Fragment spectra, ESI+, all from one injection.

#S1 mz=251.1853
57.0342 | 4
59.0498 | 100 "C3H7O+"
98.9846 | 6
117.0909 | 11 "C6H13O2+"
217.8487 | 18
-> Tentatively Tetrapropylene glycol, CC(O)COC(C)COC(C)COC(C)CO (C12H26O5, [M+H]+). Class: Organooxygen compounds. Estimated probability 0.52. Retention time: 2.6 min.
Candidates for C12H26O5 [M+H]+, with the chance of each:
  Tetrapropylene glycol, CC(O)COC(C)COC(C)COC(C)CO: 52%
  CC(O)COCC(C)OC(C)COCC(C)O: 7%
  1-[2-[2-(2-hydroxypropoxy)propoxy]propoxy]propan-2-ol, CC(O)COCC(C)OCC(C)OCC(C)O: 6%
  3-[3-[3-(3-hydroxypropoxy)propoxy]propoxy]propan-1-ol, OCCCOCCCOCCCOCCCO: 4%
  other: 31%

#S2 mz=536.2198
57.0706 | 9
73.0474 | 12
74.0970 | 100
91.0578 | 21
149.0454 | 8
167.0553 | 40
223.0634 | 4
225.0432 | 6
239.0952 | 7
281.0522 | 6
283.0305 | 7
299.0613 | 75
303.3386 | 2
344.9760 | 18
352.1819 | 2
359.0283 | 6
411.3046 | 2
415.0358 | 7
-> Reads as siloxane background ion. Estimated probability 0.95. Retention time: 3.5 min.

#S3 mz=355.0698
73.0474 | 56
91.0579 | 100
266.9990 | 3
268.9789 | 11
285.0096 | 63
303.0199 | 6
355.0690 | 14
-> Reads as siloxane background ion. Estimated probability 0.95. Retention time: 4.1 min.

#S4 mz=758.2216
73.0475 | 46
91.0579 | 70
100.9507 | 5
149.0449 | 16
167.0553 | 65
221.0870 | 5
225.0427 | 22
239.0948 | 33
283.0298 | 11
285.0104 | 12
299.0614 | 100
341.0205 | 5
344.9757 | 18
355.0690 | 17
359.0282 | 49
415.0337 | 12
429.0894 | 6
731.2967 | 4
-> Reads as siloxane background ion. Estimated probability 0.95. Retention time: 3.3 min.

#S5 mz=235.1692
57.0707 | 30 "C4H9+"
179.1066 | 33 "C11H15O2+ (C4H8 lost)"
223.8587 | 12
235.1689 | 100 "C15H23O2+ (precursor)"
-> [M+H]+ of C15H22O2; a weak lead is 3,5-Ditert-butyl-4-hydroxybenzaldehyde, CC(C)(C)c1cc(C=O)cc(C(C)(C)C)c1O or something close to it. Estimated probability 0.52. Retention time: 2.4 min.
Candidates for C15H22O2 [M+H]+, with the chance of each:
  3,5-Ditert-butyl-4-hydroxybenzaldehyde, CC(C)(C)c1cc(C=O)cc(C(C)(C)C)c1O: 48%
  3,5-Di-tert-butylsalicylaldehyde, CC(C)(C)c1cc(C=O)c(O)c(C(C)(C)C)c1: 18%
  other: 34%

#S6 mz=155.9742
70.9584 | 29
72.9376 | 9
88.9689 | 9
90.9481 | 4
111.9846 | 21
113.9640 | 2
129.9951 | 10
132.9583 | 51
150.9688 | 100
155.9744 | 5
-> Reads as inorganic or metal-containing ion. Estimated probability 0.80. Retention time: 4.3 min.

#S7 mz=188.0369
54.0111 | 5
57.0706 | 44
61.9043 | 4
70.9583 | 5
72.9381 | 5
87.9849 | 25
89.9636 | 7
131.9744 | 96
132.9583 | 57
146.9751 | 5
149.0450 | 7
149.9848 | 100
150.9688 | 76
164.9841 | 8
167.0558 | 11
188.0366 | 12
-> Reads as inorganic or metal-containing ion. Estimated probability 0.80. Retention time: 2.6 min.

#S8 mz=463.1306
73.0474 | 18
74.0970 | 14 "C4H12N+"
91.0578 | 31 "C4H11S+"
107.9296 | 6
112.1083 | 5
167.0551 | 23
181.8931 | 5
223.0637 | 51
225.0428 | 73
249.8176 | 6
281.0513 | 7
283.0304 | 15 "C15H9NO3S+•"
285.0096 | 19
299.0613 | 100 "C16H13NO3S+•"
326.1028 | 5
355.0686 | 12 "C19H10F3N2O2+"
357.0184 | 6
359.0255 | 8
-> Tentative composition C23H22F3N2O3S+. Class: Organooxygen compounds. Estimated probability 0.90. Retention time: 4.1 min.

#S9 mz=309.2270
59.0498 | 100 "C3H7O+"
117.0914 | 10 "C6H13O2+"
126.9321 | 5
303.3210 | 14
-> Likely PPG (5), CC(O)COC(C)COC(C)COC(C)COC(C)CO (C15H32O6, [M+H]+). Class: Organooxygen compounds. Estimated probability 0.77. Retention time: 3.7 min.
Candidates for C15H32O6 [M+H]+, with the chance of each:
  PPG (5), CC(O)COC(C)COC(C)COC(C)COC(C)CO: 77%
  CC(O)COC(C)COCC(C)OCC(C)OCC(C)O: 8%
  other: 15%

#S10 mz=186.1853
57.0706 | 10 "C4H9+"
70.0657 | 10 "C4H8N+"
71.0496 | 3 "C4H7O+"
83.9678 | 2
97.0415 | 3
116.0707 | 15
129.9793 | 5
130.1223 | 12 "C7H16NO+ (C4H8 lost)"
147.9895 | 4
181.0287 | 4
186.1854 | 100 "C11H24NO+ (precursor)"
-> Ion C11H24NO+, likely [M+H]+ of C11H23NO; structure open. Estimated probability 0.96. Retention time: 2.4 min.

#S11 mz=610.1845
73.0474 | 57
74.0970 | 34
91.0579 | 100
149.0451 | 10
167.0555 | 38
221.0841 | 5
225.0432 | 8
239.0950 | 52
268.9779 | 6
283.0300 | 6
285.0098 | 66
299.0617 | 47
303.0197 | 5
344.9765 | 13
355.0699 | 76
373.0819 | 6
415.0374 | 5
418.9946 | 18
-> Reads as siloxane background ion. Estimated probability 0.95. Retention time: 4.1 min.

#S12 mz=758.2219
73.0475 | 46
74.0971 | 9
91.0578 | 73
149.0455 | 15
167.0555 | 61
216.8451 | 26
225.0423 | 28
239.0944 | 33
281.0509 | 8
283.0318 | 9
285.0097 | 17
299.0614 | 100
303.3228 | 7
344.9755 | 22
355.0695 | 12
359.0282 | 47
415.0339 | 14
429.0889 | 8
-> Reads as siloxane background ion. Estimated probability 0.95. Retention time: 3.8 min.

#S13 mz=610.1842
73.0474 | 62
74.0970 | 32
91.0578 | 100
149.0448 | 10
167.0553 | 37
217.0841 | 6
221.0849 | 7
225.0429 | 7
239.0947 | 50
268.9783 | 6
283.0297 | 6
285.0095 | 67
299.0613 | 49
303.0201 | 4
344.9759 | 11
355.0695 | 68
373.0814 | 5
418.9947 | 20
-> Reads as siloxane background ion. Estimated probability 0.95. Retention time: 3.5 min.

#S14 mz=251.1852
57.0341 | 10 "C3H5O+"
57.9632 | 4
59.0498 | 100 "C3H7O+"
70.0658 | 5
94.1251 | 4
98.9844 | 5
117.0914 | 6 "C6H13O2+"
186.9368 | 5
216.8236 | 23
216.8492 | 9
223.1637 | 4
-> Tentative composition C12H27O5+. This spectrum alone may not be enough to confirm it. Estimated probability 0.80. Retention time: 4.0 min.
Candidates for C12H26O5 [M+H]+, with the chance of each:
  Tetrapropylene glycol, CC(O)COC(C)COC(C)COC(C)CO: 21%
  other: 79%

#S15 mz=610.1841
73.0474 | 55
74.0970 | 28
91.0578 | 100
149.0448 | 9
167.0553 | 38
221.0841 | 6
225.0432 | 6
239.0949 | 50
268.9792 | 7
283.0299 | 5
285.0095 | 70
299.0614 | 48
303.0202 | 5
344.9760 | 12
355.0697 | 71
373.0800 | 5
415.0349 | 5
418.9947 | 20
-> Reads as siloxane background ion. Estimated probability 0.95. Retention time: 3.0 min.

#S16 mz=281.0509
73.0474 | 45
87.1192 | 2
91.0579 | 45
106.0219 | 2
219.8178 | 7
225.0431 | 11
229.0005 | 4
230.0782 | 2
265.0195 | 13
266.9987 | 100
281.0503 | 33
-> Reads as siloxane background ion. Estimated probability 0.95. Retention time: 3.8 min.

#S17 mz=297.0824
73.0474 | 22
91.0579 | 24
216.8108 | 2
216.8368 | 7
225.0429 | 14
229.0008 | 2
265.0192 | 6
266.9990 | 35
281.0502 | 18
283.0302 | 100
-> Likely iron adduct ion: FeC10H25O4S+. Estimated probability 0.68. Retention time: 3.1 min.

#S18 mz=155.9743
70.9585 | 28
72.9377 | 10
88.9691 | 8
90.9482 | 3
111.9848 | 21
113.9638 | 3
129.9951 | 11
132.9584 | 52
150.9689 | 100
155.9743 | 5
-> Reads as inorganic or metal-containing ion. Estimated probability 0.80. Retention time: 2.4 min.

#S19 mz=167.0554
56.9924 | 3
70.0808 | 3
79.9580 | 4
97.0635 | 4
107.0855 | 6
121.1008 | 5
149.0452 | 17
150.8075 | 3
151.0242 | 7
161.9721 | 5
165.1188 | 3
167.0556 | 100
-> Ion C5H11O6+, likely [M+H]+ of C5H10O6; structure open. Retention time: 3.3 min.

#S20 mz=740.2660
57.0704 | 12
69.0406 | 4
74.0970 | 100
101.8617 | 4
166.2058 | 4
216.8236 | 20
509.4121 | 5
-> Low-mass fragments fit 74.0970 C4H12N+, 57.0704 C4H9+. Retention time: 3.9 min.

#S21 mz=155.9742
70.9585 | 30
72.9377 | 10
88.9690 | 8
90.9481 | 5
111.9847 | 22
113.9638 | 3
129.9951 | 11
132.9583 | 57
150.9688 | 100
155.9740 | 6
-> Reads as inorganic or metal-containing ion. Estimated probability 0.80. Retention time: 3.5 min.

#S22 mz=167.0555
65.0183 | 3
107.0860 | 3
149.0445 | 18 "C5H9O5+ (H2O lost)"
160.9093 | 3
161.9725 | 4
167.0554 | 100 "C5H11O6+ (precursor)"
-> Ion C5H11O6+, likely [M+H]+ of C5H10O6; structure open. Estimated probability 0.78. Retention time: 2.9 min.
Candidates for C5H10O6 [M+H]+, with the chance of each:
  Xylonic acid, O=C(O)C(O)C(O)C(O)CO: 34%
  other: 66%

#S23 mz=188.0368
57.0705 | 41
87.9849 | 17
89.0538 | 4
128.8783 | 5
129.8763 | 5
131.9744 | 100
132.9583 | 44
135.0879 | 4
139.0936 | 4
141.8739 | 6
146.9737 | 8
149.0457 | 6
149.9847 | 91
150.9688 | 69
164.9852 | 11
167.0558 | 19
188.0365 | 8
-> Reads as inorganic or metal-containing ion. Estimated probability 0.80. Retention time: 3.1 min.

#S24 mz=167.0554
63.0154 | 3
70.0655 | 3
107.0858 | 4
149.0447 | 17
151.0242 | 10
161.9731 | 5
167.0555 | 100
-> Mass differences fit H2O to 149.0447. Retention time: 3.8 min.

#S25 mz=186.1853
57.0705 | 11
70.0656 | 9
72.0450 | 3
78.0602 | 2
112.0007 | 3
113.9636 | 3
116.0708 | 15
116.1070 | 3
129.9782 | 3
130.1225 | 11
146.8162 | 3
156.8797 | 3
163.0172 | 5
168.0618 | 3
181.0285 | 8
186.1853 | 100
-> The ion is C11H24NO+. This scan alone may not settle the call. Retention time: 3.4 min.

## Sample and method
Instrument: Q Exactive HF
Method: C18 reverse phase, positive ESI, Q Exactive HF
Run type: blank
Title: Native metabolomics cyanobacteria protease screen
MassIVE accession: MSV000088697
